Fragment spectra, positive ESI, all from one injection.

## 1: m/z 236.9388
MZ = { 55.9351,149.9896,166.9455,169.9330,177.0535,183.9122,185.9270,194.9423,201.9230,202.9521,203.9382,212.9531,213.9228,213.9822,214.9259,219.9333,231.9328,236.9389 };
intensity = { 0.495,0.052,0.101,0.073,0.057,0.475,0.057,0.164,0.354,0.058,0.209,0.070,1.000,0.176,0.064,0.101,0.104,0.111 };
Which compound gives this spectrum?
Reads as inorganic or metal-containing ion. Retention time: 95 s.

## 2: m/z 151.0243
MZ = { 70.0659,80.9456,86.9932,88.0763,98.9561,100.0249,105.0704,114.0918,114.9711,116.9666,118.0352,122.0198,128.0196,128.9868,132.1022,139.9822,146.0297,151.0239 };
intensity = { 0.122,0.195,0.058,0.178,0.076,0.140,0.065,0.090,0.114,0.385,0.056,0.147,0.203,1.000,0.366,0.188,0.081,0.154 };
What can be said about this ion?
Formula: undetermined. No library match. Retention time: 101 s.

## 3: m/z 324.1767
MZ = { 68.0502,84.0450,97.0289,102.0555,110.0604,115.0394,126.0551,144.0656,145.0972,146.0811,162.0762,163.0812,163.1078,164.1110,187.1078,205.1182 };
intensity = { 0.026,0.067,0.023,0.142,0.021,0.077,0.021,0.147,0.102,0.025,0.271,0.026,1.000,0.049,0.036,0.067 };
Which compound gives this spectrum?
C12H26N3O7+; most likely C12H25N3O7 as [M+H]+. No structure assigned. Class: Organooxygen compounds. Retention time: 102 s.
Possible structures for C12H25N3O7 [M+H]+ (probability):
4-O-(6-Amino-6-deoxy-glucopyranosyl)-2-deoxy-streptamine, NCC1OC(OC2C(N)CC(N)C(O)C2O)C(O)C(O)C1O: 27%
Paromamine, NC1CC(N)C(OC2OC(CO)C(O)C(O)C2N)C(O)C1O: 21%
Tobramycin, fragment AB or degraded, NC1CC(N)C(OC2OC(CO)C(O)C(N)C2O)C(O)C1O: 10%
none of these: 42%
Peak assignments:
84.0450 C4H6NO+
102.0555 C4H8NO2+
115.0394 C5H7O3+
144.0656 C6H10NO3+ (C6H16N2O4 lost)
145.0972 C6H13N2O2+ (C6H13NO5 lost)
162.0762 C6H12NO4+ (C6H14N2O3 lost)
163.1078 C6H15N2O3+ (C6H11NO4 lost)
205.1182 C8H17N2O4+ (C4H9NO3 lost)

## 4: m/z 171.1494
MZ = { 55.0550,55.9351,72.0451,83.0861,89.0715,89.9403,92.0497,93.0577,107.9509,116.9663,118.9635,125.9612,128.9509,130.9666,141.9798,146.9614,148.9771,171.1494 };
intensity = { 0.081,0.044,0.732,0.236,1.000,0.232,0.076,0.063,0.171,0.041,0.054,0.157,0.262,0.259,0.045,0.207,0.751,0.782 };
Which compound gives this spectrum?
[M+H]+ of C9H18N2O; best candidate, uncertain: 3-Cyclohexyl-1,1-dimethylurea, CN(C)C(=O)NC1CCCCC1. Retention time: 102 s.

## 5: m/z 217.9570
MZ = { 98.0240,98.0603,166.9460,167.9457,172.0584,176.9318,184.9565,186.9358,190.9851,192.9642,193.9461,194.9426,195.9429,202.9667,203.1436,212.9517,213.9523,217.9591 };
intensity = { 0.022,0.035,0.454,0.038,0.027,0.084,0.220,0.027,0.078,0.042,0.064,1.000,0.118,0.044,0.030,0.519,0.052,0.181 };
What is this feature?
Reads as inorganic or metal-containing ion. Retention time: 103 s.

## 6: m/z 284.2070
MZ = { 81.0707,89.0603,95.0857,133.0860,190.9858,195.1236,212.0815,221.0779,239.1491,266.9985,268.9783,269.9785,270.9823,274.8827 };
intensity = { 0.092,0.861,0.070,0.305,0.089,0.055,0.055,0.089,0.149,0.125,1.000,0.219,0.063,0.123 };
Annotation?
Composition C12H30NO6+; not identified further. This scan alone may not settle the call. Much of the strong signal is not assigned to this ion. Retention time: 106 s.

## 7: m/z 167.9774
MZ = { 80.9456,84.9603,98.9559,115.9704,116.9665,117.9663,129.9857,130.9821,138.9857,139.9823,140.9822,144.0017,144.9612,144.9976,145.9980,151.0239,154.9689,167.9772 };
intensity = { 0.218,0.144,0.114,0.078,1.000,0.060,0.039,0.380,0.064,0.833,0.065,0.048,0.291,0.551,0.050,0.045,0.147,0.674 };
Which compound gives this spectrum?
Reads as inorganic or metal-containing ion. Retention time: 108 s.

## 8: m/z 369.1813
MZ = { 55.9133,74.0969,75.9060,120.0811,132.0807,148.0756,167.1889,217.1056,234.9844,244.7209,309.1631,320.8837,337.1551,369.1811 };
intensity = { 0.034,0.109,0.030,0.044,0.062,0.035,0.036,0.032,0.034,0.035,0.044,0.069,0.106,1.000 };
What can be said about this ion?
Tentative composition C21H25N2O4+. Retention time: 109 s.
Possible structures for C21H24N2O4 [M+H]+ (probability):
Baloxine, COC(=O)C1=C2Nc3ccccc3C23CCN2CC(=O)CC(C(C)O)(C1)C23: 11%
COC(=O)C1=C2Nc3ccccc3C23CCN2CCCC(C(=O)OC)(C1)C23: 4%
none of these: 85%
Peak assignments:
74.0969 C4H12N+
120.0811 C8H10N+
132.0807 C9H10N+
148.0756 C9H10NO+
337.1551 C20H21N2O3+ (CH4O lost)
369.1811 C21H25N2O4+ (precursor)

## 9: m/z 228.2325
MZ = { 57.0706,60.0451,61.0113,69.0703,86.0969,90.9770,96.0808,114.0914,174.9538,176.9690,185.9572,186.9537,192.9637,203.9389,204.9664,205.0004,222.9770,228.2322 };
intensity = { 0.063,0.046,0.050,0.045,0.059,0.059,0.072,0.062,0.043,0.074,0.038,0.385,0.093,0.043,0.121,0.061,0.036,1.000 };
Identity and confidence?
Tentative composition C14H30NO+. This scan alone may not settle the call. Retention time: 114 s.

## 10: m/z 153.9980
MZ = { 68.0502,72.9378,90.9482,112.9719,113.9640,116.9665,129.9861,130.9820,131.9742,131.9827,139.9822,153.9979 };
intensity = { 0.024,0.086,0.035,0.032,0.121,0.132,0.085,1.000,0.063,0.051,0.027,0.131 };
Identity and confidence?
Reads as inorganic or metal-containing ion. Retention time: 118 s.

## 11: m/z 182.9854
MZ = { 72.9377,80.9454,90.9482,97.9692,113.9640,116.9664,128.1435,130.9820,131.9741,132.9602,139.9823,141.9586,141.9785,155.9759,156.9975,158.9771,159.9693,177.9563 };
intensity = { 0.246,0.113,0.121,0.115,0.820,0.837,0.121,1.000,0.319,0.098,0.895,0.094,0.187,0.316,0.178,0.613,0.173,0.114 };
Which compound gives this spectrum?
Reads as inorganic or metal-containing ion. Retention time: 118 s.

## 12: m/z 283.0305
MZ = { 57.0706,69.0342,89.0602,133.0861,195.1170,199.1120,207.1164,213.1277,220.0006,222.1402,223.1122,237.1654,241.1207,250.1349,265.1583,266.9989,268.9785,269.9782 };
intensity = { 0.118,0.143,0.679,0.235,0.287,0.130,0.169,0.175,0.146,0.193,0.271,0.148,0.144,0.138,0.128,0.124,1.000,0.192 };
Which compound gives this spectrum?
Reads as inorganic or metal-containing ion. This scan alone may not settle the call. Retention time: 121 s.

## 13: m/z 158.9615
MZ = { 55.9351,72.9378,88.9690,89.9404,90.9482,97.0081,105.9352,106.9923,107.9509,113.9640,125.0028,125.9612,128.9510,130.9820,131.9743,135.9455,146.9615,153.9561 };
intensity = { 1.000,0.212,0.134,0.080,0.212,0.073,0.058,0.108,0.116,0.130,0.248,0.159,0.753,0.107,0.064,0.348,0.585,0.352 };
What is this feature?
Reads as inorganic or metal-containing ion. Retention time: 122 s.

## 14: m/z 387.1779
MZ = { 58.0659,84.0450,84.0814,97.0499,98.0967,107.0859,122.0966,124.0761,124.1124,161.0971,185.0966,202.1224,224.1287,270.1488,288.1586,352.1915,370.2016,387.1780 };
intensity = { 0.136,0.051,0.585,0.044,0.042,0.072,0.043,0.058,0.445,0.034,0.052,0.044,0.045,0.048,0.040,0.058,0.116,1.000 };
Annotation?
Low-mass fragments fit 124.1124 C8H14N+, 124.0761 C7H10NO+, 122.0966 C8H12N+, 107.0859 C8H11+, 98.0967 C6H12N+, 84.0814 C5H10N+, 84.0450 C4H6NO+. Possible markers: 84.0814 (lysine or pipecolate immonium). Formula: undetermined. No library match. Retention time: 124 s.

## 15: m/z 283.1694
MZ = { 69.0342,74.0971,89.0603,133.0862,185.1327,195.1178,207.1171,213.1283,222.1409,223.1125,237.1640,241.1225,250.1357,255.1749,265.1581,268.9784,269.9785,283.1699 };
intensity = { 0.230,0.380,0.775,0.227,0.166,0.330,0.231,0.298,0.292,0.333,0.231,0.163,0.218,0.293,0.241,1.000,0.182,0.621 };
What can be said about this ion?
Composition C19H23O2+; not identified further. Retention time: 124 s.
Peak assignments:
69.0342 C4H5O+
185.1327 C14H17+ (C5H6O2 lost)
195.1178 C15H15+ (C4H8O2 lost)
207.1171 C16H15+ (C3H8O2 lost)
213.1283 C15H17O+ (C4H6O lost)
222.1409 C17H18+•
223.1125 C16H15O+ (C3H8O lost)
237.1640 C18H21+ (CH2O2 lost)
241.1225 C16H17O2+ (C3H6 lost)
250.1357 C18H18O+•
255.1749 C18H23O+ (CO lost)
283.1699 C19H23O2+ (precursor)

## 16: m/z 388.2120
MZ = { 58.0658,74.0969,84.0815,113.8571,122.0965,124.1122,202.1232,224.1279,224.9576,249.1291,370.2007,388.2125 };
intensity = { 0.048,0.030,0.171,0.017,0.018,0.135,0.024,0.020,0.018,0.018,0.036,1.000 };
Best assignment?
Tentative composition C22H30NO5+. Retention time: 124 s.
Peak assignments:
58.0658 C3H8N+
74.0969 C4H12N+
84.0815 C5H10N+
122.0965 C8H12N+
124.1122 C8H14N+
202.1232 C13H16NO+ (C9H14O4 lost)
224.1279 C12H18NO3+ (C10H12O2 lost)
388.2125 C22H30NO5+ (precursor)

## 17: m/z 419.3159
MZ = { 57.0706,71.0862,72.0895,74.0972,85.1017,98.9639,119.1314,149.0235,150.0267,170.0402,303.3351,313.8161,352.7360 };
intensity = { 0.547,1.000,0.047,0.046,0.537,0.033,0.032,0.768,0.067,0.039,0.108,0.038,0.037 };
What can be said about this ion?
C26H43O4+; most likely C26H42O4 as [M+H]+. No structure assigned. Class: Benzene and substituted derivatives. Retention time: 126 s.
Possible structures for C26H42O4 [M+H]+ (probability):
Diisononyl phthalate, CC(C)CCCCCCOC(=O)c1ccccc1C(=O)OCCCCCCC(C)C: 30%
Bis(3,5,5-trimethylhexyl) phthalate, CC(CCOC(=O)c1ccccc1C(=O)OCCC(C)CC(C)(C)C)CC(C)(C)C: 5%
bis(2,4-dimethylheptyl) benzene-1,2-dicarboxylate, CCCC(C)CC(C)COC(=O)c1ccccc1C(=O)OCC(C)CC(C)CCC: 3%
none of these: 62%
Peak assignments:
57.0706 C4H9+
71.0862 C5H11+
85.1017 C6H13+
149.0235 C8H5O3+

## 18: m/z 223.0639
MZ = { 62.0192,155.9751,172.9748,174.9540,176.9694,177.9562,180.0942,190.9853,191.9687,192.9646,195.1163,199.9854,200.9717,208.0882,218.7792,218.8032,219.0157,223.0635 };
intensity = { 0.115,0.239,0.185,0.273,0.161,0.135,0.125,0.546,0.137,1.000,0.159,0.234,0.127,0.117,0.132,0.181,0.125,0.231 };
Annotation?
Likely calcium adduct ion: CaC10H15O3+. This scan alone may not settle the call. Retention time: 126 s.

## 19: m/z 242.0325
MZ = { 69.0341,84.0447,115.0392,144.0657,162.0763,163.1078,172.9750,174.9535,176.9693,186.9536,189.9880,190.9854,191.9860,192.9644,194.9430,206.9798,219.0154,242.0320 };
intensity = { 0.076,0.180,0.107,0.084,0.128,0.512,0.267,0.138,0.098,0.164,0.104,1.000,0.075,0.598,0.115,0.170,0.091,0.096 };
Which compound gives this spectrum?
Reads as inorganic or metal-containing ion. Retention time: 127 s.

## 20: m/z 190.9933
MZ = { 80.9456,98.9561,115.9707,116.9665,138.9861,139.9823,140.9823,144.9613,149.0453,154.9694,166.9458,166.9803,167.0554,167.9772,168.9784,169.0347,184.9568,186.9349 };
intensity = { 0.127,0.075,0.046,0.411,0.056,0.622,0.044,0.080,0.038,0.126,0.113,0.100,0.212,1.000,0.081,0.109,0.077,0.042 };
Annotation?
Reads as inorganic or metal-containing ion. Retention time: 127 s.

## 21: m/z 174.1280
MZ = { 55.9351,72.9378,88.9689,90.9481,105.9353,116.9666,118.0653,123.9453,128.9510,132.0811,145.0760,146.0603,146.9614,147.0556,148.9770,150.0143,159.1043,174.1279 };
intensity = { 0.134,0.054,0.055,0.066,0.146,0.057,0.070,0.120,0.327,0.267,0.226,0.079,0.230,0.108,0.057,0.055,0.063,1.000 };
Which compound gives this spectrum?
Tentative composition C12H16N+. Retention time: 127 s.

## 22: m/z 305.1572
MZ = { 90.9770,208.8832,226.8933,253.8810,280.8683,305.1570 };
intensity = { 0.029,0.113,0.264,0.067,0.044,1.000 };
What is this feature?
Tentative composition C12H26NaO7+. This ion alone may not settle the call. Retention time: 131 s.

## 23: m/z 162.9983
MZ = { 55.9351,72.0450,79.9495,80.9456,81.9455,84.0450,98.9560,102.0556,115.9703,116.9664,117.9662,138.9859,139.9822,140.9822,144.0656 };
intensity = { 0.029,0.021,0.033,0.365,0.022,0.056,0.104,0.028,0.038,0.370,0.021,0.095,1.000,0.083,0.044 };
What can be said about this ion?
Reads as inorganic or metal-containing ion. Retention time: 131 s.

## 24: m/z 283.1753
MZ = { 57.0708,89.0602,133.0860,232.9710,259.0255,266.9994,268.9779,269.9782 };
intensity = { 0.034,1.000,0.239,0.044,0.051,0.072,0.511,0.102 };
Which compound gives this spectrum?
Likely Hexaethylene glycol, OCCOCCOCCOCCOCCOCCO (C12H26O7, [M+H]+). Class: Organooxygen compounds. Retention time: 131 s.
Possible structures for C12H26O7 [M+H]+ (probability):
Hexaethylene glycol, OCCOCCOCCOCCOCCOCCO: 87%
none of these: 13%
Peak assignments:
89.0602 C4H9O2+ (*CCOCCO)
133.0860 C6H13O3+ (*CCOCCOCCO)

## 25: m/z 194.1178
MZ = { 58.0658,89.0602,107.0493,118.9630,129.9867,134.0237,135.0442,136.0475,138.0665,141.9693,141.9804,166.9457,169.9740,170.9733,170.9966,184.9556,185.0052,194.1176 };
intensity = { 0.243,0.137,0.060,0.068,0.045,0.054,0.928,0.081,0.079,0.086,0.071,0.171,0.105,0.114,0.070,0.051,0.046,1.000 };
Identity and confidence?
C11H16NO2+; most likely C11H15NO2 as [M+H]+. No structure assigned. Retention time: 132 s.
Peak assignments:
58.0658 C3H8N+ (C8H8O2 lost)
107.0493 C7H7O+ (C4H9NO lost)
135.0442 C8H7O2+ (C3H9N lost)
194.1176 C11H16NO2+ (precursor)

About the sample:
Acquired on: Q Exactive HF
Preparation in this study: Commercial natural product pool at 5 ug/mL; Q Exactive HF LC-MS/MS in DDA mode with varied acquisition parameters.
This injection: method: DDA, isolation window setting 3; dose: 5 ug/mL; material: commercial natural products pool
Project: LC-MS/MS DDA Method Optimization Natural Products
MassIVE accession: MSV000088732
